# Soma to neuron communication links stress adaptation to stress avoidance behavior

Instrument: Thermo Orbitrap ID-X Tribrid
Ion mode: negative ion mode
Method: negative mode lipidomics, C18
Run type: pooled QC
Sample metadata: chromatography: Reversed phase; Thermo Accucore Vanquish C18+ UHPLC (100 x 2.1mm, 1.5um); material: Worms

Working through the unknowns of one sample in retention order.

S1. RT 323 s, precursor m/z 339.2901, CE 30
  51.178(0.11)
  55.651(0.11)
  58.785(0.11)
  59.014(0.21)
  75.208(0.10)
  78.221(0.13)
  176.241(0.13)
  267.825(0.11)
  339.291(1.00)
Best ion formula, uncertain: C21H39O3-. This scan alone may not settle the call. The spectrum may be mixed.

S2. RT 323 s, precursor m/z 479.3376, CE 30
  61.861(0.06)
  61.988(0.07)
  99.044(0.05) <C5H7O2->
  112.260(0.06)
  120.198(0.05)
  121.029(1.00) <C7H5O2->
  388.532(0.05)
Composition C28H47O6-; not identified further. Confidence 0.97.

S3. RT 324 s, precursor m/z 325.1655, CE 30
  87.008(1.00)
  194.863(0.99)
Best ion formula, uncertain: C17H25O6-. Another ion of the same compound would help confirm this. The spectrum may be mixed.

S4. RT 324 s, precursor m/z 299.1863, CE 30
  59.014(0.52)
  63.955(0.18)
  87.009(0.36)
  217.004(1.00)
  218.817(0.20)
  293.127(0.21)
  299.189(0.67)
No annotation. The spectrum may be mixed.

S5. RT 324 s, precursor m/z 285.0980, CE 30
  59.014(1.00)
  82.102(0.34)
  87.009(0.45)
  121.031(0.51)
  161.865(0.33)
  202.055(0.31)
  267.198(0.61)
Composition C13H17O7-; not identified further. This scan alone may not settle the call. The spectrum may be mixed.

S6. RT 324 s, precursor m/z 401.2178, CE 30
  59.014(1.00) <C2H3O2->
  70.776(0.16)
  72.126(0.14)
  82.218(0.20)
  113.738(0.17)
  261.768(0.16)
Composition C20H33O8-; not identified further. This scan alone may not settle the call. Confidence 0.98. The spectrum may be mixed.

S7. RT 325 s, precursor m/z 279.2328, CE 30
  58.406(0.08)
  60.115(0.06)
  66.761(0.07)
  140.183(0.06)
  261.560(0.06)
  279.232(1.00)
Best ion formula, uncertain: C18H31O2-. This scan alone may not settle the call.

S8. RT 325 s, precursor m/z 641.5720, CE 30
  94.997(0.10)
  173.026(0.11)
  283.264(1.00) <C18H35O2->
  284.267(0.10)
Best ion formula, uncertain: C39H77O6-. Confidence 0.68.

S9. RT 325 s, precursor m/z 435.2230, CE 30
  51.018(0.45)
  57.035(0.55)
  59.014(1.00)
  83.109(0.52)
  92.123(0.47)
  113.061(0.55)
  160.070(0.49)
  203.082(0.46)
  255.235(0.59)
Best ion formula, uncertain: C20H35O10-. This scan alone may not settle the call. The spectrum may be mixed.

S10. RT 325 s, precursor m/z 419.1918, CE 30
  59.014(1.00) <C2H3O2->
  60.017(0.09)
Composition C19H31O10-; not identified further. This scan alone may not settle the call. Confidence 0.95. The spectrum may be mixed.

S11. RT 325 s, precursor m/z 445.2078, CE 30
  59.014(1.00) <C2H3O2->
  75.547(0.18)
  92.422(0.18)
  107.523(0.21)
  175.569(0.16)
  288.906(0.21)
Best ion formula, uncertain: C21H33O10-. Another ion of the same compound would help confirm this. Confidence 0.83. The spectrum may be mixed.

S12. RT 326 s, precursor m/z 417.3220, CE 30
  59.014(1.00) <C2H3O2->
Composition C23H45O6-; not identified further. This scan alone may not settle the call. Confidence 0.95.

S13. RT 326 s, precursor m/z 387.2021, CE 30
  59.014(1.00) <C2H3O2->
  59.989(0.16)
  87.008(0.24) <C3H3O3->
  141.017(0.29)
  143.072(0.18) <C7H11O3->
  217.139(0.14)
  384.235(0.13)
  387.205(0.26) <C19H31O8- precursor>
Best ion formula, uncertain: C19H31O8-. Confidence 0.57. The spectrum may be mixed.

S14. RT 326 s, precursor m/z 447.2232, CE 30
  51.995(0.31) <C3O-•>
  59.014(1.00) <C2H3O2->
  61.988(0.31)
  87.010(0.32) <C3H3O3->
  95.955(0.31)
  97.066(0.29) <C6H9O->
  113.061(0.30) <C6H9O2->
  251.951(0.25)
  283.267(0.37)
  365.267(0.52)
  381.817(0.27)
Best ion formula, uncertain: C21H35O10-. Confidence 0.78. The spectrum may be mixed.

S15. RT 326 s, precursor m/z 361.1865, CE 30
  50.522(0.10)
  59.014(1.00) <C2H3O2->
  84.932(0.12)
  97.065(0.11) <C6H9O->
  115.228(0.13)
  117.359(0.11)
  127.317(0.11)
  186.386(0.10)
Composition C17H29O8-; not identified further. Confidence 0.98. The spectrum may be mixed.

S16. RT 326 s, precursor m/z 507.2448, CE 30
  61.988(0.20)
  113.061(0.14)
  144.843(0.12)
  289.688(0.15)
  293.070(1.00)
Best ion formula, uncertain: C23H39O12-. Another ion of the same compound would help confirm this.

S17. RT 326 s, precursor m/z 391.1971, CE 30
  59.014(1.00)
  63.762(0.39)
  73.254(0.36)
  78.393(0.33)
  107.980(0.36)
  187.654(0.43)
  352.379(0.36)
Best ion formula, uncertain: C18H31O9-. This scan alone may not settle the call. Some main peaks are unassigned, so the spectrum may be mixed.

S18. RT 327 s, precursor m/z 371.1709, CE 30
  59.014(1.00) <C2H3O2->
  88.354(0.31)
  218.807(0.28)
Composition C18H27O8-; not identified further. This scan alone may not settle the call. Confidence 0.97. The spectrum may be mixed.

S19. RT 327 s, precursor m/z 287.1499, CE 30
  57.035(0.05) <C3H5O->
  59.014(1.00) <C2H3O2->
  73.047(0.05)
  87.009(0.06) <C3H3O3->
  185.963(0.06)
  203.973(0.08)
  227.974(0.16)
  281.094(0.04)
Best ion formula, uncertain: C14H23O6-. Confidence 0.57. The spectrum may be mixed.

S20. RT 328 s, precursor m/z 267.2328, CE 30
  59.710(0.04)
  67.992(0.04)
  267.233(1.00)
Composition C17H31O2-; not identified further. This scan alone may not settle the call.

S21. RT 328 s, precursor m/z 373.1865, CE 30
  59.014(1.00) <C2H3O2->
  63.661(0.23)
  72.235(0.18)
  87.009(0.28) <C3H3O3->
  99.045(0.24) <C5H7O2->
  101.316(0.22)
  123.755(0.18)
  127.608(0.19)
  173.353(0.16)
  187.728(0.17)
Composition C18H29O8-; not identified further. Confidence 0.98.

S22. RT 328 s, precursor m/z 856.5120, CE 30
  168.043(0.13) <C4H11NO4P->
  224.070(0.12) <C7H15NO5P->
  229.195(0.33) <C17H25->
  253.290(0.06) <C18H37->
  257.228(0.20) <C19H29->
  273.186(0.71) <C18H25O2->
  279.234(0.12)
  281.250(0.11)
  295.229(0.09) <C18H31O3->
  301.217(1.00) <C20H29O2->
  301.257(0.08)
  302.221(0.10)
  498.265(0.11)
  782.492(0.20)
A weak lead: PC 38:10, C46H72NO8P, [M+CH3COO]-. Confidence 0.96.

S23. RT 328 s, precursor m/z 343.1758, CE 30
  59.014(1.00) <C2H3O2->
  87.008(0.37) <C3H3O3->
  90.929(0.24)
  115.933(0.21)
  135.980(0.22)
  185.061(0.21) <C12H9O2->
  234.120(0.25)
  283.266(0.42)
Composition C17H27O7-; not identified further. This scan alone may not settle the call. Confidence 0.93. The spectrum may be mixed.

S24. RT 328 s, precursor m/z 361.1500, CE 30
  59.014(1.00) <C2H3O2->
  81.444(0.13)
  110.810(0.14)
  260.545(0.13)
Composition C16H25O9-; not identified further. This scan alone may not settle the call. Confidence 0.96. The spectrum may be mixed.

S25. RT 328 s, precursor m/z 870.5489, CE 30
  127.015(0.26)
  255.234(1.00) <C16H31O2->
  295.265(0.50) <C19H35O2->
  315.198(0.33) <C23H25N-•>
  390.059(0.26) <C14H17NO10P->
  453.815(0.26)
Best ion formula, uncertain: C46H81NO12P-. This scan alone may not settle the call. Confidence 0.69.

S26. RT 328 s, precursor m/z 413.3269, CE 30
  59.014(0.45) <C2H3O2->
  75.008(1.00) <C2H3O3->
  87.009(0.12) <C3H3O3->
  128.971(0.13)
  233.792(0.13)
  248.920(0.13)
  309.051(0.12)
  337.312(0.56) <C22H41O2->
  354.988(0.13)
Best ion formula, uncertain: C24H45O5-. Confidence 0.63.

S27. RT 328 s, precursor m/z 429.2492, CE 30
  50.155(0.30)
  59.014(1.00) <C2H3O2->
  71.794(0.32)
  87.009(0.35) <C3H3O3->
  179.564(0.30)
Best ion formula, uncertain: C22H37O8-. Confidence 0.62. The spectrum may be mixed.

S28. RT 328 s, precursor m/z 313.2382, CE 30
  59.014(1.00) <C2H3O2->
  83.111(0.21)
  87.009(0.41) <C3H3O3->
  91.022(0.79)
  93.914(0.18)
  125.144(0.20)
  146.011(0.21)
  255.196(0.27) <C15H27O3->
  313.239(0.76) <C18H33O4- precursor>
Best ion formula, uncertain: C18H33O4-. Confidence 0.57. The spectrum may be mixed.

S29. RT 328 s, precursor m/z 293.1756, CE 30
  59.014(0.44) <C2H3O2->
  193.160(1.00) <C13H21O->
  217.854(0.36)
  249.187(0.55) <C16H25O2->
  293.175(0.45) <C17H25O4- precursor>
C17H25O4-; most likely C17H26O4 as [M-H]-. No structure assigned. Confidence 0.88.
